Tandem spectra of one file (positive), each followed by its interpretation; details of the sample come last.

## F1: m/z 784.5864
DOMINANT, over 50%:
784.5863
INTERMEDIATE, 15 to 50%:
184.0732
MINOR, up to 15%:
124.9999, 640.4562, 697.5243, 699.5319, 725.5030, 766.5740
Neutral losses: H2O to 766.5740. Probably PC 36:3, C44H82NO8P, as [M+H]+. Retention 5.2 min.

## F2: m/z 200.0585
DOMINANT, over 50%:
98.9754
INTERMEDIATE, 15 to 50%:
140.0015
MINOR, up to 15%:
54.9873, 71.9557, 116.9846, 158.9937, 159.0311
Reads as calcium adduct ion (CaC7H14NO3+). Retention 4.6 min.

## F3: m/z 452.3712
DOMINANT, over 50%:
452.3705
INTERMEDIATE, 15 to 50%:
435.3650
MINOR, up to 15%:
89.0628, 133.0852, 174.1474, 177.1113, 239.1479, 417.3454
C25H51NNaO4+; most likely C25H51NO4 as [M+Na]+. No structure assigned. Likely class: Fatty Acyls. Another ion of the same compound would help confirm this. Retention 4.1 min.

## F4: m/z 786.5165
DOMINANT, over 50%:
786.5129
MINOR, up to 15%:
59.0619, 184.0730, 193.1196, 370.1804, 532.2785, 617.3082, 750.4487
Ion formula probably C46H68N5O6+. Another ion of the same compound would help confirm this. Retention 4.3 min.

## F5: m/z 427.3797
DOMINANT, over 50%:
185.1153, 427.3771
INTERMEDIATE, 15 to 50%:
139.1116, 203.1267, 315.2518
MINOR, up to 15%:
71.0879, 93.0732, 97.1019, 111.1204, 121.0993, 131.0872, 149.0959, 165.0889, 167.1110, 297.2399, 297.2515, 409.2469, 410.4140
Ion formula C26H51O4+; adduct and structure open. This scan alone may not settle the call. Retention 5.7 min.

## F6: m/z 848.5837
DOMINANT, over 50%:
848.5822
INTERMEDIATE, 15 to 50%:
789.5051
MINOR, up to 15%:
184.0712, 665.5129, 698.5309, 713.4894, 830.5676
Neutral losses: H2O to 830.5676, C3H9N to 789.5051. Probably PC 38:4;O, C46H84NO9P, as [M+Na]+. Retention 5.2 min.

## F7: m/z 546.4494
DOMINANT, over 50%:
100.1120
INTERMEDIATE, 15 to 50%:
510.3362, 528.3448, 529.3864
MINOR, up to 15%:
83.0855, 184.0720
Fragments with one fitting formula: 100.1120 C6H14N+, 83.0855 C6H11+. No formula scored well. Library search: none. Retention 5.5 min.

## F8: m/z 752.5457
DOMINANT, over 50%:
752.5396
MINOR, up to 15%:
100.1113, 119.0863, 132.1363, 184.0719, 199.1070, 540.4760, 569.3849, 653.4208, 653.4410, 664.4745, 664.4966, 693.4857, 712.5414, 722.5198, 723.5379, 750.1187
Fragments with one fitting formula: 119.0863 C9H11+, 100.1113 C6H14N+. No formula scored well. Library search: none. Retention 5.5 min.

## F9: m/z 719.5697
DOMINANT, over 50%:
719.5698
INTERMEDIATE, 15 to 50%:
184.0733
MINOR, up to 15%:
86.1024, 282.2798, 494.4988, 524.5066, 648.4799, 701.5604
C39H80N2O7P+; most likely C39H79N2O7P as [M+H]+. No structure assigned. Retention 5.4 min.

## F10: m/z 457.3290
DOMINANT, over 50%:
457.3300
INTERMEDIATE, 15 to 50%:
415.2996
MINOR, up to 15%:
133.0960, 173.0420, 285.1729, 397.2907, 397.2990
Ion formula probably C27H46NaO4+. Another ion of the same compound would help confirm this. Retention 4.6 min.

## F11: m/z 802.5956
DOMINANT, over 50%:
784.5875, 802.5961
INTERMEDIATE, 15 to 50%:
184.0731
Tentatively the lipid PC 36:2;O (C44H84NO9P, [M+H]+). Retention 5.2 min.

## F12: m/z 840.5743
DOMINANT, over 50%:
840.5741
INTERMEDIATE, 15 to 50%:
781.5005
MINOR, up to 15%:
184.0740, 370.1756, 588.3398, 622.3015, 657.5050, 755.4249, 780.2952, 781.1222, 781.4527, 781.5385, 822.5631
Neutral losses: H2O to 822.5631, C3H9N to 781.5005. Ion formula probably C46H83NO10P+. Another ion of the same compound would help confirm this. Retention 4.5 min.

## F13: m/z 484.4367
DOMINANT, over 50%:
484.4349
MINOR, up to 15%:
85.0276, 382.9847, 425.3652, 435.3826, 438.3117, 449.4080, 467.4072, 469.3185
Neutral losses: NH3 to 467.4072. Ion formula probably C29H58NO4+. Retention 4.4 min.

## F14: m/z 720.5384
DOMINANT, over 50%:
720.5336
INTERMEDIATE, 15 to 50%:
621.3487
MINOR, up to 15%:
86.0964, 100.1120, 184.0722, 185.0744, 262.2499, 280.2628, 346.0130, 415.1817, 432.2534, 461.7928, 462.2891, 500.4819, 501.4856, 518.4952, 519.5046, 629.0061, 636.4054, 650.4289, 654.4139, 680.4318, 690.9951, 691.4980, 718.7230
Fragments with one fitting formula: 100.1120 C6H14N+, 86.0964 C5H12N+. No formula scored well. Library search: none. Retention 5.4 min.

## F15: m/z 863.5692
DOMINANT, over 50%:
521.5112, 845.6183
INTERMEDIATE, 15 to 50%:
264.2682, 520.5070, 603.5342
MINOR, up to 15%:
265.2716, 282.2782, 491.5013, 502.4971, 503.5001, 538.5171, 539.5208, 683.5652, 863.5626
Ion formula probably C45H84O13P+. Retention 5.9 min.

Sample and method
Preparation in this study: Serum lipid extraction.
Run type: pooled QC
Method: LC-QTOF positive mode
Data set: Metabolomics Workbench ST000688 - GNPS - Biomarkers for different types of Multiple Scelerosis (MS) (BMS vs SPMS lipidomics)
